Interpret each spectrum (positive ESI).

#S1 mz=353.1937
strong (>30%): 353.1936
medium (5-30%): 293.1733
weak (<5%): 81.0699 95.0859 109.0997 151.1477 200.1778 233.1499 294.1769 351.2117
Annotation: The ion is C17H30NaO6+. This scan alone may not settle the call. RT = 335 s.
Peaks: m/z 81.0699 C6H9+; m/z 95.0859 C7H11+; m/z 151.1477 C11H19+; m/z 293.1733 C15H26NaO4+ (C2H4O2 lost); m/z 353.1936 C17H30NaO6+ precursor

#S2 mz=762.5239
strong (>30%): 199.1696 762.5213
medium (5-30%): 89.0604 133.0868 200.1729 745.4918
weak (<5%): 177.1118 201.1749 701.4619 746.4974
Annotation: Likely CCCCCCCCCC(=O)OCCOCCOCCOCCOCCOCCOCCOCCOCCOCCOCCOCCOCCO (C36H72O15, [M+NH4]+). Likely class: Fatty Acyls. RT = 338 s.
Peaks: m/z 89.0604 C4H9O2+ from *CCOCCO; m/z 199.1696 C12H23O2+ from *CCOC(=O)CCCCCCCCC; m/z 762.5213 C36H76NO15+ precursor
Candidates for C36H72O15 [M+NH4]+, with the chance of each: CCCCCCCCCC(=O)OCCOCCOCCOCCOCCOCCOCCOCCOCCOCCOCCOCCOCCO: 0.73; not listed: 0.27

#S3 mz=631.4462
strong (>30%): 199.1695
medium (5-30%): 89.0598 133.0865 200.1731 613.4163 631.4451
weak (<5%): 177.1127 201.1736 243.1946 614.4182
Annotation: Fragments with one fitting formula: 89.0598 C4H9O2+. RT = 338 s

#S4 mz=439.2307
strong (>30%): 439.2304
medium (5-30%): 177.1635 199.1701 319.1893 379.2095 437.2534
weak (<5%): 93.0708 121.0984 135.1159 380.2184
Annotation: Ion C21H36NaO8+, likely [M+Na]+ of C21H36O8; structure open. Likely class: Carboxylic acids and derivatives. RT = 341 s.
Peaks: m/z 93.0708 C7H9+; m/z 177.1635 C13H21+; m/z 199.1701 C12H23O2+; m/z 319.1893 C17H28NaO4+; m/z 379.2095 C19H32NaO6+ (C2H4O2 lost); m/z 439.2304 C21H36NaO8+ precursor

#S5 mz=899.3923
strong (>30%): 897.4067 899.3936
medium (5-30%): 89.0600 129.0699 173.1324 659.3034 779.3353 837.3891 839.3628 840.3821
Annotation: Tentative composition C41H64NaO20+. This scan alone may not settle the call. RT = 342 s

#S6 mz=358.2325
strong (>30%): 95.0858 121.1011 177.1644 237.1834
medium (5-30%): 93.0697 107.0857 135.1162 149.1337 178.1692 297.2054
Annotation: Tentative composition C21H32N3S+. This scan alone may not settle the call. RT = 342 s.
Peaks: m/z 93.0697 C7H9+; m/z 95.0858 C7H11+; m/z 107.0857 C8H11+; m/z 121.1011 C9H13+; m/z 135.1162 C10H15+; m/z 177.1644 C13H21+
Candidates for C21H31N3S [M+H]+, with the chance of each: CC(C=CC1=C(C)CCCC1(C)C)=CC=CC(C)=CC=NNC(N)=S: 0.15; not listed: 0.85

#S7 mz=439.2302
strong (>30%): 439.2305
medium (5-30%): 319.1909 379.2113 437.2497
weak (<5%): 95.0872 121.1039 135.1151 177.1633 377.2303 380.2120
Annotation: Ion C21H36NaO8+, likely [M+Na]+ of C21H36O8; structure open. Likely class: Carboxylic acids and derivatives. RT = 342 s.
Peaks: m/z 177.1633 C13H21+; m/z 319.1909 C19H27O4+; m/z 377.2303 C20H34NaO5+ (CH2O3 lost); m/z 379.2113 C21H31O6+ (H5NaO2 lost); m/z 439.2305 C21H36NaO8+ precursor

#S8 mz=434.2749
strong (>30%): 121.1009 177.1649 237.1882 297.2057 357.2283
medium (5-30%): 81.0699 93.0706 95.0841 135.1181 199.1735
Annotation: The ion is C21H40NO8+. This scan alone may not settle the call. RT = 342 s.
Peaks: m/z 81.0699 C6H9+; m/z 93.0706 C7H9+; m/z 121.1009 C9H13+; m/z 177.1649 C13H21+; m/z 297.2057 C17H29O4+; m/z 357.2283 C19H33O6+ (C2H7NO2 lost)

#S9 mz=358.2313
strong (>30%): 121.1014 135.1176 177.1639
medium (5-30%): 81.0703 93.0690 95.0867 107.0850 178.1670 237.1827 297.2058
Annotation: Fragments with one fitting formula: 121.1014 C9H13+, 81.0703 C6H9+. RT = 343 s

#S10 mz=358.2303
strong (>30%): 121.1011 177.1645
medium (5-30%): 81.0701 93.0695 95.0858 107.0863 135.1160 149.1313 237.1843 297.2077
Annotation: Fragments with one fitting formula: 121.1011 C9H13+, 95.0858 C7H11+, 93.0695 C7H9+, 81.0701 C6H9+. RT = 343 s

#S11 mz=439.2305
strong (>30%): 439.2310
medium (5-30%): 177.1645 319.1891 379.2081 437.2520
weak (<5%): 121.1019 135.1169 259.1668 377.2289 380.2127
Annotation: Ion C21H36NaO8+, likely [M+Na]+ of C21H36O8; structure open. RT = 344 s

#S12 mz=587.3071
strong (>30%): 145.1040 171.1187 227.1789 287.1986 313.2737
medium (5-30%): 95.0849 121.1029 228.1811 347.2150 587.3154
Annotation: Tentative composition C29H47O12+. This scan alone may not settle the call. RT = 344 s

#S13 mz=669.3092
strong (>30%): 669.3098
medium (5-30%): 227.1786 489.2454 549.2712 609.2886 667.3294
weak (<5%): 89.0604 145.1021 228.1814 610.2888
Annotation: Tentative composition C31H50NaO14+. RT = 345 s.
Peaks: m/z 89.0604 C4H9O2+; m/z 145.1021 C11H13+; m/z 489.2454 C25H38NaO8+; m/z 549.2712 C29H41O10+; m/z 609.2886 C29H46NaO12+ (C2H4O2 lost); m/z 669.3098 C31H50NaO14+ precursor

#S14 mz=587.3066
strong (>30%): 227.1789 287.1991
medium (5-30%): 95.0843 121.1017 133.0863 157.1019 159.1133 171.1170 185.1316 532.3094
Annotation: Tentative composition C29H47O12+. This scan alone may not settle the call. RT = 345 s

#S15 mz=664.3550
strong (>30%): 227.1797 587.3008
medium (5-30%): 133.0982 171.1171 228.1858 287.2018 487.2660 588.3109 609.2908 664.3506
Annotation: Tentative composition C31H54NO14+. This ion alone may not settle the call. RT = 345 s

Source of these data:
Source: Homo sapiens
MS platform: maXis impact HD
Preparation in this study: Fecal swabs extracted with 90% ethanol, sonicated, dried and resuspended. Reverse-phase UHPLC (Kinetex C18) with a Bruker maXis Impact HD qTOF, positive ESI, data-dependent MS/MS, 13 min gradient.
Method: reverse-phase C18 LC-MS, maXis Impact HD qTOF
Extract: 90% ethanol-water
Material: stool (fecal swab)
Study: American Gut Phase 1 - Metabolomics
Tags: human, stool, fecal, metabolome
Accession: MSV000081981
